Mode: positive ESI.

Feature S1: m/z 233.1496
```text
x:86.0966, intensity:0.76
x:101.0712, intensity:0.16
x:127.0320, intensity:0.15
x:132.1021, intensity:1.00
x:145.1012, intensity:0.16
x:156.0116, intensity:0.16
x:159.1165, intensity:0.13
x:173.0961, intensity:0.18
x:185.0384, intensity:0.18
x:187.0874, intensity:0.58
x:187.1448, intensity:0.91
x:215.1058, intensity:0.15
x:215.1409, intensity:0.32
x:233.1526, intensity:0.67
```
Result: Precursor loses CH2O2 to 187.1448. Candidate ion formulas, none certain: C10H21N2O4+, score 0.80. The first would be C10H20N2O4 as [M+H]+. If C10H21N2O4+: fragments: 187.1448 C9H19N2O2+, 132.1021 C6H14NO2+, 101.0712 C4H9N2O+, 86.0966 C5H12N+. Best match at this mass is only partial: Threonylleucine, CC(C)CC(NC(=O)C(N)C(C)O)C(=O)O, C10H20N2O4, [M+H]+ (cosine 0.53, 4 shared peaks). RT = 1.8 min

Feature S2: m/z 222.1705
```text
x:85.0287, intensity:0.11, id:C4H5O2+
x:86.0603, intensity:0.19, id:C4H8NO+
x:88.0395, intensity:0.08, id:C3H6NO2+
x:88.0759, intensity:0.20, id:C4H10NO+
x:91.0544, intensity:0.08, id:C7H7+
x:130.0504, intensity:0.06
x:145.0498, intensity:0.37
x:146.1178, intensity:1.00, id:C7H16NO2+
x:158.0815, intensity:0.18
x:176.1074, intensity:0.06
x:204.0652, intensity:0.06
x:204.1016, intensity:0.09
x:205.0527, intensity:0.12
x:222.1704, intensity:0.93, id:C10H24NO4+ (precursor)
```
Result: Likely formula C10H23NO4 ([M+H]+, ion C10H24NO4+). A better scan would help confirm this. RT = 1.1 min

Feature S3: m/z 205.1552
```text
x:84.0810, intensity:0.12, id:C5H10N+
x:84.9598, intensity:0.10
x:86.0966, intensity:0.20, id:C5H12N+
x:102.0551, intensity:1.00, id:C4H8NO2+
x:103.1232, intensity:0.13, id:C5H15N2+
x:104.0708, intensity:0.16, id:C4H10NO2+
x:118.0865, intensity:0.11, id:C5H12NO2+
x:142.0865, intensity:0.12, id:C7H12NO2+
x:145.1013, intensity:0.11
x:147.1129, intensity:0.24, id:C6H15N2O2+
x:159.1154, intensity:0.19
x:187.0225, intensity:0.13
x:187.1451, intensity:0.18, id:C9H19N2O2+
x:205.1553, intensity:0.73, id:C9H21N2O3+ (precursor)
```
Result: Best ion formula, uncertain: C9H21N2O3+. RT = 0.9 min

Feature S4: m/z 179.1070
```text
x:81.0702, intensity:0.05, id:C6H9+
x:91.0544, intensity:0.06, id:C7H7+
x:95.0856, intensity:0.05, id:C7H11+
x:105.0701, intensity:0.11, id:C8H9+
x:119.0857, intensity:0.11, id:C9H11+
x:133.0650, intensity:0.09, id:C9H9O+
x:133.1014, intensity:0.12
x:137.0963, intensity:0.05, id:C9H13O+
x:151.0755, intensity:0.04, id:C9H11O2+
x:151.1120, intensity:0.05, id:C10H15O+
x:161.0599, intensity:0.13
x:161.0715, intensity:0.08
x:161.0963, intensity:0.19, id:C11H13O+
x:179.1068, intensity:1.00, id:C11H15O2+ (precursor)
```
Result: Likely formula C11H14O2 ([M+H]+, ion C11H15O2+). RT = 1.0 min.
Candidates, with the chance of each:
- Loliolide, CC1(C)CC(O)CC2(C)OC(=O)C=C12 as [M+H-H2O]+, p=0.19
- 4a,7-dimethyl-6,8a-dihydro-5H-chromen-2-one, CC1=CC2OC(=O)C=CC2(C)CC1 as [M+H]+, p=0.04
- not listed, p=0.77

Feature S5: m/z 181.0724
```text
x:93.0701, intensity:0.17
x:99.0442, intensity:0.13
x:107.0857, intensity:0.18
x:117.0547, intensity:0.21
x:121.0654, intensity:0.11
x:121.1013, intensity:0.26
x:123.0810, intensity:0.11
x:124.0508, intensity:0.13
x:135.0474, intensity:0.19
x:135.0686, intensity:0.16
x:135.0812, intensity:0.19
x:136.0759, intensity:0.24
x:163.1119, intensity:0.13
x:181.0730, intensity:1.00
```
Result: Best ion formula, uncertain: C7H9N4O2+. A better scan would help confirm this. RT = 0.9 min

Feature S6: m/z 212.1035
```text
x:83.0859, intensity:0.04, id:C6H11+
x:89.0599, intensity:0.18, id:C4H9O2+
x:121.0761, intensity:0.05, id:C7H9N2+
x:126.0915, intensity:0.08, id:C7H12NO+
x:133.0862, intensity:0.10
x:138.1026, intensity:0.05, id:C7H12N3+
x:166.0980, intensity:0.46, id:C8H12N3O+
x:166.1211, intensity:0.09
x:184.1090, intensity:0.10, id:C8H14N3O2+
x:194.0444, intensity:0.04
x:194.0814, intensity:0.04
x:194.1175, intensity:0.19
x:195.1234, intensity:0.14
x:212.1035, intensity:1.00, id:C9H14N3O3+ (precursor)
```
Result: Likely formula C9H13N3O3 ([M+H]+, ion C9H14N3O3+). RT = 1.0 min

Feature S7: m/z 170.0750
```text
x:81.0450, intensity:0.18, id:C4H5N2+
x:85.0591, intensity:0.14
x:86.0622, intensity:0.08
x:100.0759, intensity:0.04
x:110.0604, intensity:0.08
x:111.0442, intensity:0.05
x:122.0714, intensity:0.18, id:C6H8N3+
x:123.0793, intensity:0.57, id:C6H9N3+•
x:124.0756, intensity:0.06
x:124.1124, intensity:0.05
x:128.0707, intensity:0.10
x:138.0917, intensity:0.04
x:152.0709, intensity:0.10
x:170.0747, intensity:1.00, id:C7H12N3S+ (precursor)
```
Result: Best ion formula, uncertain: C7H12N3S+. This spectrum alone may not be enough to confirm it. RT = 1.1 min.
Candidates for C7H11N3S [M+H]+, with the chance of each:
- 2-methyl-5-(methylsulfanylmethyl)pyrimidin-4-amine, CSCc1cnc(C)nc1N, p=0.34
- not listed, p=0.66

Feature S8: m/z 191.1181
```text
x:87.0443, intensity:0.05
x:107.0857, intensity:0.04, id:C8H11+
x:117.0700, intensity:0.10, id:C9H9+
x:121.1015, intensity:0.04, id:C9H13+
x:131.0854, intensity:0.10, id:C10H11+
x:135.1168, intensity:0.05, id:C10H15+
x:145.0655, intensity:0.05, id:C10H9O+
x:145.0768, intensity:0.06, id:C9H9N2+
x:145.1013, intensity:0.14
x:149.0967, intensity:0.04, id:C10H13O+
x:160.0759, intensity:0.30, id:C10H10NO+
x:173.0609, intensity:0.05
x:173.0954, intensity:0.09
x:191.1187, intensity:1.00, id:C11H15N2O+ (precursor)
```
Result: Likely formula C11H14N2O ([M+H]+, ion C11H15N2O+). RT = 1.7 min

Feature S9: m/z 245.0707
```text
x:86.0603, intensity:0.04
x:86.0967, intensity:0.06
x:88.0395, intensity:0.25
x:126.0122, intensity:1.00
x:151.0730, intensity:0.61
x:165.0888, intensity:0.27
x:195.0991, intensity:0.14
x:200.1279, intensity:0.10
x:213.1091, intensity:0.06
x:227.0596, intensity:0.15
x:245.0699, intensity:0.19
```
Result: Precursor loses H2O to 227.0596. Fragments with one fitting formula: 88.0395 C3H6NO2+, 86.0967 C5H12N+. Formula: undetermined. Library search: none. RT = 2.0 min

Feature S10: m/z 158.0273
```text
x:95.0367, intensity:0.08, id:C5H5NO+•
x:96.0445, intensity:0.49, id:C5H6NO+
x:98.0602, intensity:0.11, id:C5H8NO+
x:112.0758, intensity:0.06
x:126.0551, intensity:0.02, id:C6H8NO2+
x:158.0273, intensity:1.00, id:C6H8NO2S+ (precursor)
```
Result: Tentatively 2-methylsulfonylpyridine, CS(=O)(=O)c1ccccn1 (C6H7NO2S, [M+H]+). RT = 2.3 min.
Candidates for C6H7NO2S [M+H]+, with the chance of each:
- 2-methylsulfonylpyridine, CS(=O)(=O)c1ccccn1, p=0.60
- not listed, p=0.40

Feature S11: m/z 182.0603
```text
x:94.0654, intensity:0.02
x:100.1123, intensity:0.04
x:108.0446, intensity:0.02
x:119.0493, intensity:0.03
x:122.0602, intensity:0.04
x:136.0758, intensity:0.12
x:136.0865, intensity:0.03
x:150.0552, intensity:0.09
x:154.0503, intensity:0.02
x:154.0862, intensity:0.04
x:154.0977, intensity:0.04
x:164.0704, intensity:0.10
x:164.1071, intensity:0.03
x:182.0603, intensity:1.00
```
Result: Formula: undetermined. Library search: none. RT = 1.3 min

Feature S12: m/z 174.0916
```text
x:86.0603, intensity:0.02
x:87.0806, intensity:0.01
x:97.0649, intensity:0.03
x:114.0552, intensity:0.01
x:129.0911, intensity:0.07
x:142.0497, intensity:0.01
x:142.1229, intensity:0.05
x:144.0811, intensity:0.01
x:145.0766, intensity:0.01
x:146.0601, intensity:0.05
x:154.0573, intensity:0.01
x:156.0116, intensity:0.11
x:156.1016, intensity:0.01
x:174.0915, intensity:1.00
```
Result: Best ion formula, uncertain: C11H12NO+. RT = 2.1 min

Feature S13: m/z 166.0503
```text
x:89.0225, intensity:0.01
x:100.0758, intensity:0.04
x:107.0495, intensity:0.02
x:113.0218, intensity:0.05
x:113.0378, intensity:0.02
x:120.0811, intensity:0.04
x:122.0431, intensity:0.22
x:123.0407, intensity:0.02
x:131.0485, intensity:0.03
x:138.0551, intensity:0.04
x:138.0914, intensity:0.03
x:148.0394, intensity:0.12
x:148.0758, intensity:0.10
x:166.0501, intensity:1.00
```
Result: Composition C8H8NO3+; not identified further. A better scan would help confirm this. RT = 1.0 min

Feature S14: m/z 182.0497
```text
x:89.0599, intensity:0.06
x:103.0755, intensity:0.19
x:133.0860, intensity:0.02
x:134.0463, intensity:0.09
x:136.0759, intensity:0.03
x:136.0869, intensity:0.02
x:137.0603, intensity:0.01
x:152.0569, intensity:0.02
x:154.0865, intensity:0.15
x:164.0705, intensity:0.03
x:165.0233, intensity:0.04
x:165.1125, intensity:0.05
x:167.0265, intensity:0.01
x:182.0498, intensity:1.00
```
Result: Likely formula C6H7N5S ([M+H]+, ion C6H8N5S+). RT = 2.2 min

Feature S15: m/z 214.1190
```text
x:86.0602, intensity:0.12, id:C4H8NO+
x:101.0599, intensity:0.61, id:C5H9O2+
x:126.0916, intensity:0.12, id:C7H12NO+
x:139.0026, intensity:0.17
x:154.0864, intensity:0.08, id:C8H12NO2+
x:154.0978, intensity:0.36, id:C7H12N3O+
x:168.0295, intensity:0.11
x:168.0659, intensity:0.16, id:C8H10NO3+
x:169.0970, intensity:0.13, id:C8H13N2O2+
x:182.0931, intensity:0.50, id:C8H12N3O2+
x:186.1073, intensity:0.12
x:196.0607, intensity:0.08
x:196.1328, intensity:0.16
x:214.1193, intensity:1.00, id:C9H16N3O3+ (precursor)
```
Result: Best ion formula, uncertain: C9H16N3O3+. RT = 1.5 min

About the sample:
Source given for the study: environmental samples
Instrument: Q Exactive
Material: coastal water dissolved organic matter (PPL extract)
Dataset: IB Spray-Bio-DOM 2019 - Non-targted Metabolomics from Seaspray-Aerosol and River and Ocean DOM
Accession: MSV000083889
